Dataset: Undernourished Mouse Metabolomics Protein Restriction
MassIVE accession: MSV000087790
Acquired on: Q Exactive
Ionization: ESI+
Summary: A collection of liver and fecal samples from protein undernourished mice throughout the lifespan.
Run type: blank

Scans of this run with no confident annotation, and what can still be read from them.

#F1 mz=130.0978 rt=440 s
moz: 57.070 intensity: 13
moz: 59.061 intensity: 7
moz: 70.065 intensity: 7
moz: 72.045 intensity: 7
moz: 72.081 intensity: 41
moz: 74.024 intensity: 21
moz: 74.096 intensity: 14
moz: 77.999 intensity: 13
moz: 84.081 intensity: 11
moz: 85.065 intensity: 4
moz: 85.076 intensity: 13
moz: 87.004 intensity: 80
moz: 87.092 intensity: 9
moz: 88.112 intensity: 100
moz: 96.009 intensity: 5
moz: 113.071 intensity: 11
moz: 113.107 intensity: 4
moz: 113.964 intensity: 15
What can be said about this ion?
C5H12N3O+; most likely C5H11N3O as [M+H]+. No structure assigned.

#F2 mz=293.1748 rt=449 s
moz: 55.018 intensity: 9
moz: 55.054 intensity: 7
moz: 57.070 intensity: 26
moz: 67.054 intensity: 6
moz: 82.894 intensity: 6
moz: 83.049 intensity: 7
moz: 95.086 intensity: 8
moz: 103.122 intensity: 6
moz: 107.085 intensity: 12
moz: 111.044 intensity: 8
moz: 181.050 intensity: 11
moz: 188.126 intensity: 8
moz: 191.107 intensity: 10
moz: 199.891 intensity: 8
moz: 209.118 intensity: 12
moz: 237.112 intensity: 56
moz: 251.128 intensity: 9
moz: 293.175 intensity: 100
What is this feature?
C17H25O4+; most likely C17H24O4 as [M+H]+. No structure assigned.
Candidates for C17H24O4 [M+H]+, with the chance of each: 12% CCCCCCC1=C(O)C(=O)C(CC=C(C)C)=C(O)C1=O (in silico); 88% not listed
Assigned peaks: 55.018 = C3H3O+; 55.054 = C4H7+; 57.070 = C4H9+; 67.054 = C5H7+; 83.049 = C5H7O+; 95.086 = C7H11+; 107.085 = C8H11+; 111.044 = C6H7O2+; 181.050 = C9H9O4+; 191.107 = C12H15O2+; 209.118 = C12H17O3+; 237.112 = C13H17O4+; 251.128 = C14H19O4+; 293.175 = precursor

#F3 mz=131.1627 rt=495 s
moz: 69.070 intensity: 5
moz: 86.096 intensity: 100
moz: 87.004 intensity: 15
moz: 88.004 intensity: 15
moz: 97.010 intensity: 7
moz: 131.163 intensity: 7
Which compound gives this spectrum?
Composition C8H20N+; not identified further. Likely class: Organonitrogen compounds. The selected precursor is its M+1 isotope peak.

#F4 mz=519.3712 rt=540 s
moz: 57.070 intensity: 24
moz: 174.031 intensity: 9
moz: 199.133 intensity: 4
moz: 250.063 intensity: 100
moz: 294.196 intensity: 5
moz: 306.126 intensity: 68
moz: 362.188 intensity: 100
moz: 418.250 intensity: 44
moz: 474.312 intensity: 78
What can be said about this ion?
Losses from the precursor: C2H7N to 474.312. Low-mass fragments fit 57.070 C4H9+. Ranked ion formulas (unconfirmed): C30H52N2O3P+ 0.08. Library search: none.

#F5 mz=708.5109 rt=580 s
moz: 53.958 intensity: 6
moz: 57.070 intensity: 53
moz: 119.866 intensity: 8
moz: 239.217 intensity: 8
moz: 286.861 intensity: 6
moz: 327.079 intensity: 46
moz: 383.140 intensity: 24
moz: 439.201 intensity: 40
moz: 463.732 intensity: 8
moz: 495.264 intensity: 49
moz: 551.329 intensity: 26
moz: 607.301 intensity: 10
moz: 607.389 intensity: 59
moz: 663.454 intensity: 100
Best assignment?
Losses from the precursor: C2H7N to 663.454. Low-mass fragments fit 57.070 C4H9+. No confident formula. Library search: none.
